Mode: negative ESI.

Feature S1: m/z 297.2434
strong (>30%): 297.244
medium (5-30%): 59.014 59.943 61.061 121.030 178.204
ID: Composition C18H33O3-; not identified further. The spectrum may be mixed. RT 1297 s. CE 30.

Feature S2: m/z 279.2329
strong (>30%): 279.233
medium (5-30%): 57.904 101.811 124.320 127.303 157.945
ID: Composition C18H31O2-; not identified further. A better scan would help confirm this. RT 1297 s. CE 30.

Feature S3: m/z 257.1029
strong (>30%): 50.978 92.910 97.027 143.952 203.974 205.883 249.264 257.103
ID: Composition C12H17O6-; not identified further. A better scan would help confirm this. The spectrum may be mixed. RT 1300 s. CE 30.

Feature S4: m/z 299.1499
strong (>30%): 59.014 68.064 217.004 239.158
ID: Tentative composition C15H23O6-. A better scan would help confirm this. The spectrum may be mixed. RT 1295 s. CE 30.

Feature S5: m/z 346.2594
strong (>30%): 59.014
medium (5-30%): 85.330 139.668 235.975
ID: Tentative composition C18H36NO5-. Estimated probability 0.69. RT 1298 s. CE 30.

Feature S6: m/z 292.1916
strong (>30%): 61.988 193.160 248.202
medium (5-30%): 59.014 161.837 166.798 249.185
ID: Mass differences fit CO2 to 248.202. Tentative composition C17H26NO3-. Another ion of the same compound would help confirm this. Estimated probability 0.89. The spectrum may be mixed. RT 1301 s. CE 30.

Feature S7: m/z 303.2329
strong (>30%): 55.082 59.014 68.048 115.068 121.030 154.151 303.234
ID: Composition C20H31O2-; not identified further. A better scan would help confirm this. RT 1296 s. CE 30.

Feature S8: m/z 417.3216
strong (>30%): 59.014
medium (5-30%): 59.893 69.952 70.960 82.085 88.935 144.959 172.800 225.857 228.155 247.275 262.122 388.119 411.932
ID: Tentative composition C23H45O6-. Estimated probability 0.57. RT 1293 s. CE 30.

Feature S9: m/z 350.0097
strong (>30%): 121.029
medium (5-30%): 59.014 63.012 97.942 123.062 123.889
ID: No confident formula. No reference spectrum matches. RT 1297 s. CE 30.

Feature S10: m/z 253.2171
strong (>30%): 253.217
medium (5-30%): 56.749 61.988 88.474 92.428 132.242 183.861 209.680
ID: Tentative composition C16H29O2-. A better scan would help confirm this. RT 1298 s. CE 30.

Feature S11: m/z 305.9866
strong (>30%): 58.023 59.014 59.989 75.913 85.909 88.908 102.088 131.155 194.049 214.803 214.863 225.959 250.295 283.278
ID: Likely inorganic or metal-containing ion. A better scan would help confirm this. Estimated probability 0.78. The spectrum may be mixed. RT 1294 s. CE 30.

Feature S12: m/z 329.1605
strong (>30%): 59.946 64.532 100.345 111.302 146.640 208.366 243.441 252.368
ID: Tentative composition C16H25O7-. A better scan would help confirm this. Much of the strong signal is not assigned to this ion. RT 1297 s. CE 30.

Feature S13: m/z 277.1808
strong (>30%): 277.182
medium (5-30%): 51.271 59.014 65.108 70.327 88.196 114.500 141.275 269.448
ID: Composition C17H25O3-; not identified further. A better scan would help confirm this. RT 1294 s. CE 30.

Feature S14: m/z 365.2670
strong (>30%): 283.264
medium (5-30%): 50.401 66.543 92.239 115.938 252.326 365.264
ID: Tentative composition C20H38NaO4-. Another ion of the same compound would help confirm this. Estimated probability 0.69. RT 1295 s. CE 30.

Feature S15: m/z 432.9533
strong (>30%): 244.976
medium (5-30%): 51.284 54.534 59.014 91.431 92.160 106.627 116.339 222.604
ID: Likely inorganic or metal-containing ion. A better scan would help confirm this. Estimated probability 0.78. RT 1301 s. CE 30.

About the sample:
Species: Caenorhabditis elegans
Acquired on: Thermo Orbitrap ID-X Tribrid
Study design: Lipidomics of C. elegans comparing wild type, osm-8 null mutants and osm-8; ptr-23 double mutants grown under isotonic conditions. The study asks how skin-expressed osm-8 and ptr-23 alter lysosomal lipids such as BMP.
Time: day 1 adult
Method: negative mode lipidomics, C18
Medium: NGM plates with OP50, 51 mM NaCl
Genotype: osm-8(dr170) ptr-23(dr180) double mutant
Material: whole worms (day 1 adults)
Title: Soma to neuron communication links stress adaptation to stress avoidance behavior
